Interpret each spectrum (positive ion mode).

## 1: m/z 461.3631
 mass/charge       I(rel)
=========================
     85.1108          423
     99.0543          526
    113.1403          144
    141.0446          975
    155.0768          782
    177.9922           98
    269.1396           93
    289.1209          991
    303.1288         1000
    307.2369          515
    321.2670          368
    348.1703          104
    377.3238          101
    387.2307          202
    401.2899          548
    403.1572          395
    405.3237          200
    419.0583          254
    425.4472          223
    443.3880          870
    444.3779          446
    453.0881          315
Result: Ion formula probably C29H49O4+. This scan alone may not settle the call. Some main peaks are unassigned, so the spectrum may be mixed. It comes off at 82.1 min.

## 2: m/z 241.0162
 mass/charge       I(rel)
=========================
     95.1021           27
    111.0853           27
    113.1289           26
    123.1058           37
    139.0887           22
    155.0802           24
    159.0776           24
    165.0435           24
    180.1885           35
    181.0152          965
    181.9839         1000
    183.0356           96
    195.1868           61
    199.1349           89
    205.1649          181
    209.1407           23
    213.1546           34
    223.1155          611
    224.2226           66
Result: Reads as inorganic or metal-containing ion. This scan alone may not settle the call. Estimated probability 0.78. It comes off at 82.7 min.

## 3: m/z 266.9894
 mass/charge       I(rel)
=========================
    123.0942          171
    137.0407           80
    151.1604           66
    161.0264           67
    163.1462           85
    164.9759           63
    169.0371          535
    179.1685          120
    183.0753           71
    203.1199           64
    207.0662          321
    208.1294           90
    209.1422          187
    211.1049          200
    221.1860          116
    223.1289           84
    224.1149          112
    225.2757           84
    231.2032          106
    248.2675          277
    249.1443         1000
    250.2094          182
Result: Reads as inorganic or metal-containing ion. This scan alone may not settle the call. Estimated probability 0.78. It comes off at 82.6 min.

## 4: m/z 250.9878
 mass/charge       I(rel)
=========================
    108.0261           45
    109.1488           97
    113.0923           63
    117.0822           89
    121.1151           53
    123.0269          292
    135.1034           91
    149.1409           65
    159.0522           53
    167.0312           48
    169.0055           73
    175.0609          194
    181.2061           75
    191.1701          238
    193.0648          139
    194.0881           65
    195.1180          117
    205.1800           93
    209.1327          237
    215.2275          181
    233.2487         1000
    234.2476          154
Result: Reads as inorganic or metal-containing ion. This scan alone may not settle the call. Estimated probability 0.78. It comes off at 82.7 min.

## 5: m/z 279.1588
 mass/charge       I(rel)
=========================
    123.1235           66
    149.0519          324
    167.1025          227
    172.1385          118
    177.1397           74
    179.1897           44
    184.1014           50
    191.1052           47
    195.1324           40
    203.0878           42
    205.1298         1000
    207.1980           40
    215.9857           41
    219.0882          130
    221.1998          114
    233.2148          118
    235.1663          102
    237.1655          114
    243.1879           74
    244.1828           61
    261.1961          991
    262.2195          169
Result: Ion formula probably C16H23O4+. This scan alone may not settle the call. Some main peaks are unassigned, so the spectrum may be mixed. It comes off at 82.5 min.

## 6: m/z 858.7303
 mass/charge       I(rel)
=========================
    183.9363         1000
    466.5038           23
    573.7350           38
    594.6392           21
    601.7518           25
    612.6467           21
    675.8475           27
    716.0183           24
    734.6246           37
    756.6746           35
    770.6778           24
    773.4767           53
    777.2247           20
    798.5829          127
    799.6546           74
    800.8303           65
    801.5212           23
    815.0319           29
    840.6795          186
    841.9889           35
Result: Ion formula probably C50H101NO7P+. This ion alone may not settle the call. Some main peaks are unassigned, so the spectrum may be mixed. It comes off at 82.1 min.

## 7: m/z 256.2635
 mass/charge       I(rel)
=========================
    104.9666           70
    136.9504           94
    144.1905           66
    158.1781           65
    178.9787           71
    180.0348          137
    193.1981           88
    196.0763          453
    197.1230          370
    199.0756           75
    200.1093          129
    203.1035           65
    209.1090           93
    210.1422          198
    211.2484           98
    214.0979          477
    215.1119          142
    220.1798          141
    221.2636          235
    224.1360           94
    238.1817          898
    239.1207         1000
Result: Ion formula probably C16H34NO+. This scan alone may not settle the call. It comes off at 83.1 min.

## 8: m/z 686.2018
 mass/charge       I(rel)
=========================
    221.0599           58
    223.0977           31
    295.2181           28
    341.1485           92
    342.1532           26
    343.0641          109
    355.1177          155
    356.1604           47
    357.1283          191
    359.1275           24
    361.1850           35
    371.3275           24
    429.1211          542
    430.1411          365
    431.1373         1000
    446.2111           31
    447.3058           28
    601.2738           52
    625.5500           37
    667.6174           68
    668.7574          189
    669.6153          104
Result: Reads as siloxane background ion. This scan alone may not settle the call. Estimated probability 0.93. It comes off at 83.0 min.

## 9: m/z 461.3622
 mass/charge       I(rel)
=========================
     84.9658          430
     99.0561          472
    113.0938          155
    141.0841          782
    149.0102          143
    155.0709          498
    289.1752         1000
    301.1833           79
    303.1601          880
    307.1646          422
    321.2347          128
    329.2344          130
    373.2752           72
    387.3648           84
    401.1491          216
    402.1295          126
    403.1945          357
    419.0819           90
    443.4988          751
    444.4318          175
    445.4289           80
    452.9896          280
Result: Ion formula probably C29H49O4+. This scan alone may not settle the call. Some main peaks are unassigned, so the spectrum may be mixed. It comes off at 83.1 min.

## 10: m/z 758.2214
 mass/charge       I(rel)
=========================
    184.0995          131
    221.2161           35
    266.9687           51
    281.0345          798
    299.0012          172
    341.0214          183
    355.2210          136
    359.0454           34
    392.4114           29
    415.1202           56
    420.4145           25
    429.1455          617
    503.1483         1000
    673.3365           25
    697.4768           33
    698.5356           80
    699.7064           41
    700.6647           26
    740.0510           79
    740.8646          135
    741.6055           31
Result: Reads as siloxane background ion. This scan alone may not settle the call. Estimated probability 0.93. It comes off at 82.2 min.

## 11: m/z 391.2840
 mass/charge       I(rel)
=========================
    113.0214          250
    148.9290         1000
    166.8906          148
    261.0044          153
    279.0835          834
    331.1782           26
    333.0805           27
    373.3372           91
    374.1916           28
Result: Ion formula probably C24H39O4+. This scan alone may not settle the call. Some main peaks are unassigned, so the spectrum may be mixed. It comes off at 82.9 min.

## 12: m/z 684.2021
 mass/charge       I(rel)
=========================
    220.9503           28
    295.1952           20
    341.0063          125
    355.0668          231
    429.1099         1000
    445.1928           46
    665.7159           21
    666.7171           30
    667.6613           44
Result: Reads as siloxane background ion. This scan alone may not settle the call. Estimated probability 0.93. It comes off at 83.0 min.

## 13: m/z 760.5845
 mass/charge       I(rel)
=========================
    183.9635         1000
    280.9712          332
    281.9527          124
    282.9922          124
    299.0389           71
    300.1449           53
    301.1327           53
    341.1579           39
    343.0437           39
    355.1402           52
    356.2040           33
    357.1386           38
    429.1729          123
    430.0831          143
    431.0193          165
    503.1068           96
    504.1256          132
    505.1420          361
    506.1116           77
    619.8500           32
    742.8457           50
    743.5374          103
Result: Ion formula probably C42H83NO8P+. It comes off at 82.7 min.

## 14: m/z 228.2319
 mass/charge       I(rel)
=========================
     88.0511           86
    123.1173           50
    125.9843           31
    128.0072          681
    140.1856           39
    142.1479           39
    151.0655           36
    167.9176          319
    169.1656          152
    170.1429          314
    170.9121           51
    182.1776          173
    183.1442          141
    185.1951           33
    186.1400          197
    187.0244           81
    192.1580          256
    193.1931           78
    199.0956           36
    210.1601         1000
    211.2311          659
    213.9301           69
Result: Ion formula probably C14H30NO+. Some main peaks are unassigned, so the spectrum may be mixed. It comes off at 82.2 min.

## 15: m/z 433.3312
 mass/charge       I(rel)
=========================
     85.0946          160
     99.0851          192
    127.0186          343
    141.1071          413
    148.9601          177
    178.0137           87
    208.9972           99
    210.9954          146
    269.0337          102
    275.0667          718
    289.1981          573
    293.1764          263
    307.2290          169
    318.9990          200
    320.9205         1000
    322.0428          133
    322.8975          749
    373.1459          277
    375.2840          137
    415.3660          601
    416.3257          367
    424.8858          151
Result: Ion formula probably C27H45O4+. This scan alone may not settle the call. Some main peaks are unassigned, so the spectrum may be mixed. It comes off at 83.0 min.

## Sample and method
Organism or sample type: Homo sapiens
Mass spectrometer: LTQ Orbitrap Velos
Sample metadata: material: Calu-3 2B4 cells; method: lipidomics, positive mode; treatment: MERS-CoV expressing RFP infection; time: 3 hours
Title: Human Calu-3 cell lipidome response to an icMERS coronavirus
